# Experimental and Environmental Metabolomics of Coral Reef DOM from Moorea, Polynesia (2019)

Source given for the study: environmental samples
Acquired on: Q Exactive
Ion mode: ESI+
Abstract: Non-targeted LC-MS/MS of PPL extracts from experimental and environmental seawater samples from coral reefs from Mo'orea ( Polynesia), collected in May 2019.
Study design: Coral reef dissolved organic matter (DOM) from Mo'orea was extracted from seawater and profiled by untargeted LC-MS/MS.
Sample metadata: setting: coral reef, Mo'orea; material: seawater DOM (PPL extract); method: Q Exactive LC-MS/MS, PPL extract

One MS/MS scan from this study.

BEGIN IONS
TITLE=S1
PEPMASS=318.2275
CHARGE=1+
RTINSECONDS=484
81.0701 92 C6H9+
85.0650 88 C5H9O+
91.0543 92 C7H7+
93.0699 94 C7H9+
95.0856 121 C7H11+
109.0649 106 C7H9O+
109.1012 80 C8H13+
111.0805 103 C7H11O+
113.0598 66 C6H9O2+
119.0856 65 C9H11+ loss of C7H21NO5
133.1012 76 C10H13+ loss of C6H19NO5
137.0962 93 C9H13O+ loss of C7H19NO4
139.0754 92 C8H11O2+ loss of C8H21NO3
140.1070 131 C8H14NO+ loss of C8H18O4
151.1118 65 C10H15O+ loss of C6H17NO4
153.0912 62 C9H13O2+ loss of C7H19NO3
155.1068 92 C9H15O2+ loss of C7H17NO3
158.1178 82 C8H16NO2+ loss of C8H16O3
169.1227 77 C10H17O2+ loss of C6H15NO3
173.1324 116 C13H17+ loss of C3H15NO5
191.1430 69 C13H19O+ loss of C3H13NO4
193.1225 163
201.1276 90 C14H17O+ loss of C2H15NO4
201.1637 72 C15H21+ loss of CH11NO5
219.1382 163 C14H19O2+ loss of C2H13NO3
237.1487 999 C14H21O3+ loss of C2H11NO2
237.1841 170 C15H25O2+ loss of CH7NO3
265.1799 101 C16H25O3+ loss of 2 H2O + NH3
END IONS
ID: Ion formula probably C16H32NO5+. Confidence 0.56.
